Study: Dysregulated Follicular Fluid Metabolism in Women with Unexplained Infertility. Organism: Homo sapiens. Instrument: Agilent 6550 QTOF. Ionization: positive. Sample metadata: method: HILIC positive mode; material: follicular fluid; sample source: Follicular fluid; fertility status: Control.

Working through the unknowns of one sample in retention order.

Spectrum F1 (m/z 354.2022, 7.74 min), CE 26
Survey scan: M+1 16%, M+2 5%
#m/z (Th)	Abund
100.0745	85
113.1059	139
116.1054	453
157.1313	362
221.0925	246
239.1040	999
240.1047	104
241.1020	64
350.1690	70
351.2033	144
Low-mass fragments fit 113.1059 C6H13N2+. Tentative formulas, best first: C14H32N3O5S+ 0.23. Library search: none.

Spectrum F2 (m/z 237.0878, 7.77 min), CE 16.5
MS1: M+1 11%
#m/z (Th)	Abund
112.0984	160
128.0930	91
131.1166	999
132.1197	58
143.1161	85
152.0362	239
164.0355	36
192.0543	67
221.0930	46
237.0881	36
Tentative formulas, best first: C8H17N2O4S+ 0.26. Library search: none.

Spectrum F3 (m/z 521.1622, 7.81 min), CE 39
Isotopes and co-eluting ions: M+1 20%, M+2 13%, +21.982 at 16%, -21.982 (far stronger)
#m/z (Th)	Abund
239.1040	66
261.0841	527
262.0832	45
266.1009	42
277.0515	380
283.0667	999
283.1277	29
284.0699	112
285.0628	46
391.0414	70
Possibly a dimer of the ion at 261.0841. No confident formula. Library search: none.

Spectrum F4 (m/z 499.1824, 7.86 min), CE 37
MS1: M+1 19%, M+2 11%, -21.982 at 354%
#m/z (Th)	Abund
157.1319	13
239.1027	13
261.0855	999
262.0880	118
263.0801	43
Best ion formula, uncertain: C16H36N4NaO8S2+.

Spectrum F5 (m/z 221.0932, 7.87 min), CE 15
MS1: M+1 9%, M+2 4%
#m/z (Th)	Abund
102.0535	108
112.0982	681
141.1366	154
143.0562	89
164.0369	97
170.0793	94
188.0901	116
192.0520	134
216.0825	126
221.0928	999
Best ion formula, uncertain: C8H17N2O3S+. This scan alone may not settle the call.
Peak assignments: 221.0928 C8H17N2O3S+ (precursor); 170.0793 C8H12NO3+ (H5NS lost); 164.0369 C5H10NO3S+ (C3H7N lost); 141.1366 C8H17N2+ (SO3 lost); 102.0535 C4H8NO2+ (C4H9NOS lost)

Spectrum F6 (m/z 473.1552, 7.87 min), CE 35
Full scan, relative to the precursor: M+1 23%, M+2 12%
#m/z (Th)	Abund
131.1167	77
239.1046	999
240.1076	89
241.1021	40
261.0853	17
Tentative formulas, best first: C16H29N2O14+ 0.16; C20H29N2O9S+ 0.15. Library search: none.

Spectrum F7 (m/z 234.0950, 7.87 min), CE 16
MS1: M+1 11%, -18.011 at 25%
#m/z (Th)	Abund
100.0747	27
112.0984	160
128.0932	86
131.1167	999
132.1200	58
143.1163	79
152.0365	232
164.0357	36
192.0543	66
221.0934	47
Best ion formula, uncertain: C9H16NO6+. Another ion of the same compound would help confirm this. Much of the strong signal is not assigned to this ion.

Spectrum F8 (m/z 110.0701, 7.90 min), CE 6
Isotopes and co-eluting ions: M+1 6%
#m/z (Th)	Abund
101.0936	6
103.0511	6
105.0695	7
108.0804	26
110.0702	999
Best ion formula, uncertain: C5H8N3+. May be an in-source fragment.

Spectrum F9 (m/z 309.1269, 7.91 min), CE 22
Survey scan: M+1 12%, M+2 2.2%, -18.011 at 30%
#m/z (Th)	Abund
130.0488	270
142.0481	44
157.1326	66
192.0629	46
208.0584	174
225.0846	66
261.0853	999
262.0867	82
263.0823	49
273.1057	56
Ion formula C11H21N2O8+; adduct and structure open.

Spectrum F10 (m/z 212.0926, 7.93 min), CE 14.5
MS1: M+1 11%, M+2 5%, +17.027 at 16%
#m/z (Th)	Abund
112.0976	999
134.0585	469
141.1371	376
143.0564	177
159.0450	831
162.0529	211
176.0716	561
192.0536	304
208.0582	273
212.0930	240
Losses from the precursor: 2 H2O to 176.0716. No confident formula. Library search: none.

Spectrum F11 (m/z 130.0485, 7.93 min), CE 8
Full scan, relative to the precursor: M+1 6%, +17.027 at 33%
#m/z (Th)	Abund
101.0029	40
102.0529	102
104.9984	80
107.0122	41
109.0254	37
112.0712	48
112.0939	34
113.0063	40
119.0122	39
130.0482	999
Best ion formula, uncertain: C5H8NO3+. May be an in-source fragment.

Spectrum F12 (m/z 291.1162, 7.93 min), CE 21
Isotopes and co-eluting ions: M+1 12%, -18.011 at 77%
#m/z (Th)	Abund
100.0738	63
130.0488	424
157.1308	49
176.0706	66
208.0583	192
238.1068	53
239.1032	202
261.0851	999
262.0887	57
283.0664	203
Ion formula C11H19N2O7+; adduct and structure open. Another ion of the same compound would help confirm this.

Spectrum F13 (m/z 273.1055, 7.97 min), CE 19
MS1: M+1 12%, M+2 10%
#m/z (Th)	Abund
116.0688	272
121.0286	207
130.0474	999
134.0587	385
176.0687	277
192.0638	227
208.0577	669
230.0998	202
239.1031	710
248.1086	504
Best ion formula, uncertain: C11H17N2O6+. Another ion of the same compound would help confirm this.

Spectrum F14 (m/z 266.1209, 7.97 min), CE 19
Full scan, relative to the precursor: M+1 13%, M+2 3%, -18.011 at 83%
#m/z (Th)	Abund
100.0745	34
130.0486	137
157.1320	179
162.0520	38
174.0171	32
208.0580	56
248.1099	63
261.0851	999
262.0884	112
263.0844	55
Best ion formula, uncertain: C10H20NO7+. This scan alone may not settle the call. Much of the strong signal is not assigned to this ion.

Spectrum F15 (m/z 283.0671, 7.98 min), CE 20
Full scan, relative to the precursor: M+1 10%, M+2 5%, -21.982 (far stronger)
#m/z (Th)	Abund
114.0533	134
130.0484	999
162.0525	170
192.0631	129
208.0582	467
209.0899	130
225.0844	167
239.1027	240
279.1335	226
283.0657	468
Low-mass fragments fit 130.0484 C5H8NO3+, 114.0533 C5H8NO2+. No confident formula. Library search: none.

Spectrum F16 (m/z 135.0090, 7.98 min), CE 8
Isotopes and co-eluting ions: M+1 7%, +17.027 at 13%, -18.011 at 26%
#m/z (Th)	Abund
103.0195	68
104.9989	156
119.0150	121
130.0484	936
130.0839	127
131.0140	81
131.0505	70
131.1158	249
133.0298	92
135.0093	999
Losses from the precursor: CH2O to 104.9989. No confident formula. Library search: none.

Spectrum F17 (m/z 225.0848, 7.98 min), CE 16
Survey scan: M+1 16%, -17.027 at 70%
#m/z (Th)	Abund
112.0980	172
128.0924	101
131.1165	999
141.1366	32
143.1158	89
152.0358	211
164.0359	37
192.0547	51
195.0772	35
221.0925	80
Best ion formula, uncertain: C10H13N2O4+. This scan alone may not settle the call. Much of the strong signal is not assigned to this ion.

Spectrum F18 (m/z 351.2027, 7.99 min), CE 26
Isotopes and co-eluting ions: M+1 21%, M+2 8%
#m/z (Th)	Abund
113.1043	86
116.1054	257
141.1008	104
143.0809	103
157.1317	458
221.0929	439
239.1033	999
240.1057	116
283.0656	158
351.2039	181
Tentative formulas, best first: C14H31N4O4S+ 0.09. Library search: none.

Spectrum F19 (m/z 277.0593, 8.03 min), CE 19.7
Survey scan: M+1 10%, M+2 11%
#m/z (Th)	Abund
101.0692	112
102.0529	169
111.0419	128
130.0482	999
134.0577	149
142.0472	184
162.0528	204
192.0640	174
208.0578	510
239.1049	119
Best ion formula, uncertain: C8H18KN2O4S+. Another ion of the same compound would help confirm this.

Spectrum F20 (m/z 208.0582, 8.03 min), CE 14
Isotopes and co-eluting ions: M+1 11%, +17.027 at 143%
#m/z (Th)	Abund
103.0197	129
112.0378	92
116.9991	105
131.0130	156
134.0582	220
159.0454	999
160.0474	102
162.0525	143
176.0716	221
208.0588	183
Best ion formula, uncertain: C10H10NO4+. This spectrum alone may not be enough to confirm it.

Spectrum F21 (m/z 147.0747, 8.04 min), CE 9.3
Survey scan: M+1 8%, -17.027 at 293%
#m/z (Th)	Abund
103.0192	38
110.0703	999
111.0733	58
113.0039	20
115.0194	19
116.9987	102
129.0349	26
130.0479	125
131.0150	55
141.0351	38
Ion formula C5H11N2O3+; adduct and structure open. This scan alone may not settle the call. Much of the strong signal is not assigned to this ion.

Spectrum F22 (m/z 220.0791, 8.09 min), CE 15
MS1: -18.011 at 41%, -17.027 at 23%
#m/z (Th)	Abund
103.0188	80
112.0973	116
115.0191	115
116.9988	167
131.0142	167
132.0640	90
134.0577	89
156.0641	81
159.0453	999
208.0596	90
Low-mass fragments fit 132.0640 C5H10NO3+. No confident formula. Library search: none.

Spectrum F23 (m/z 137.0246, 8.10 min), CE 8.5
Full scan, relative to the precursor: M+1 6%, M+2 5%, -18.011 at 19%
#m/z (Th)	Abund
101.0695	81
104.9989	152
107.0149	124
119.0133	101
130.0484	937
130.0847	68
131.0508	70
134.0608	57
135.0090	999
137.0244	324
Losses from the precursor: H2O to 119.0133, CH2O to 107.0149, CH4O to 104.9989. No confident formula. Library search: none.

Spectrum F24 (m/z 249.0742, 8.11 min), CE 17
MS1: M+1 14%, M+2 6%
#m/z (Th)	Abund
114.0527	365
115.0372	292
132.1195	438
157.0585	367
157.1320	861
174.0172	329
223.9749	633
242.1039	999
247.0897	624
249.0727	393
Low-mass fragments fit 115.0372 C5H7O3+. No confident formula. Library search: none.

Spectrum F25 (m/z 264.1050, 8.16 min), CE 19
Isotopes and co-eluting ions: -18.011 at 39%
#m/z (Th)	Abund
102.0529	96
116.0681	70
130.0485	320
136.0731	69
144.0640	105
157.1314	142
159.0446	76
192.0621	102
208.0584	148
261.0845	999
Low-mass fragments fit 144.0640 C6H10NO3+, 130.0485 C5H8NO3+. No confident formula. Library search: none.

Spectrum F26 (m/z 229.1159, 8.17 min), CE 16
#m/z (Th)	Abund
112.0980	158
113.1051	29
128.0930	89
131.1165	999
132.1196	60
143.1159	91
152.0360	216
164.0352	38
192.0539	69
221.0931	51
Tentative formulas, best first: C10H17N2O4+ 0.18. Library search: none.

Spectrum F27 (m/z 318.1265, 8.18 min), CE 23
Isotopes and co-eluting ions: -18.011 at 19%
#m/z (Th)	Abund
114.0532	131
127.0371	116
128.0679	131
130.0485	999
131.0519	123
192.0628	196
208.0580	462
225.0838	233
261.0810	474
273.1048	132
Best ion formula, uncertain: C12H20N3O7+. This spectrum alone may not be enough to confirm it.
Candidates for C12H19N3O7 [M+H]+, with the chance of each: N-(1-Deoxy-1-fructosyl)histidine, O=C(O)C(Cc1c[nH]cn1)NCC1(O)OC(CO)C(O)C1O 0.12; <small>D</small>-Fructose-<small>L</small>-histidine, O=C(O)C(Cc1cnc[nH]1)NCC(=O)C(O)C(O)C(O)CO 0.11; not listed 0.77
Peak assignments: 273.1048 C11H17N2O6+ (CH3NO lost); 261.0810 C10H15NO7+•; 225.0838 C10H13N2O4+ (C2H7NO3 lost); 208.0580 C10H10NO4+ (C2H10N2O3 lost); 130.0485 C5H8NO3+ (C7H12N2O4 lost); 127.0371 C6H7O3+ (C6H13N3O4 lost); 114.0532 C5H8NO2+

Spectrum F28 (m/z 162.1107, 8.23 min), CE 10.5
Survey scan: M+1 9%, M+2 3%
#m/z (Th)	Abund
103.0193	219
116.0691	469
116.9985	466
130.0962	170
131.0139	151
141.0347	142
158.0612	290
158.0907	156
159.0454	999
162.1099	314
Best ion formula, uncertain: C7H16NO3+. This spectrum alone may not be enough to confirm it. Much of the strong signal is not assigned to this ion.

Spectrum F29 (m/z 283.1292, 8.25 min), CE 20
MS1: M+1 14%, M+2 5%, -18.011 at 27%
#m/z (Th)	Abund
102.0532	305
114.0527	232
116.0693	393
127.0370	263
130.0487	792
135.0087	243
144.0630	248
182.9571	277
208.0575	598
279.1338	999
Best ion formula, uncertain: C10H23N2O5S+. This scan alone may not settle the call.

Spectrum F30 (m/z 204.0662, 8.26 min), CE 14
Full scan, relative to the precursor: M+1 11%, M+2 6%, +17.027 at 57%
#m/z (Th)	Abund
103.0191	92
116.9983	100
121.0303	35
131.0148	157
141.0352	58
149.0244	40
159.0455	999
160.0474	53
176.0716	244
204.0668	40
Losses from the precursor: CO to 176.0716, CH3NO to 159.0455. Tentative formulas, best first: C8H14NO3S+ 0.67. If C8H14NO3S+: main product ions: 176.0716 C7H14NO2S+, 159.0455 C7H11O2S+, 141.0352 C7H9OS+, 131.0148 C5H7O2S+. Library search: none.

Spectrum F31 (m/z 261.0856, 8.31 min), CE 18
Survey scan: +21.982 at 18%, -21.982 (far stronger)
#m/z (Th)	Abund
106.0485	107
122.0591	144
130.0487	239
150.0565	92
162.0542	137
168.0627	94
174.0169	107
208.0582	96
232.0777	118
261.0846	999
Best ion formula, uncertain: C8H18N2NaO4S+. Another ion of the same compound would help confirm this.

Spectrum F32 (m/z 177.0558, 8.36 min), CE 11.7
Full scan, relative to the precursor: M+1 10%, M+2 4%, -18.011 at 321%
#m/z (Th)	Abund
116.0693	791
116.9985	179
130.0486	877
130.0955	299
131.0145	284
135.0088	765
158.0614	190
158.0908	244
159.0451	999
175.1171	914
Likely iron adduct ion: FeC6H17O2+.

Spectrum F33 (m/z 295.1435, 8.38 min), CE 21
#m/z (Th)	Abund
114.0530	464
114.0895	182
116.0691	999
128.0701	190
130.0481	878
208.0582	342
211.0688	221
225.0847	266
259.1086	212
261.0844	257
Low-mass fragments fit 130.0481 C5H8NO3+, 128.0701 C6H10NO2+, 116.0691 C5H10NO2+. No confident formula. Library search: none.

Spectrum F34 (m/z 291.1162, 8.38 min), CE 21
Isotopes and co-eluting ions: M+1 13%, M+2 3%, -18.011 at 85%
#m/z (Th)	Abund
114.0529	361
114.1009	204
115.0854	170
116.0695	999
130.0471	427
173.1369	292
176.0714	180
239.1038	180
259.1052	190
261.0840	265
Best ion formula, uncertain: C11H19N2O7+. This scan alone may not settle the call.
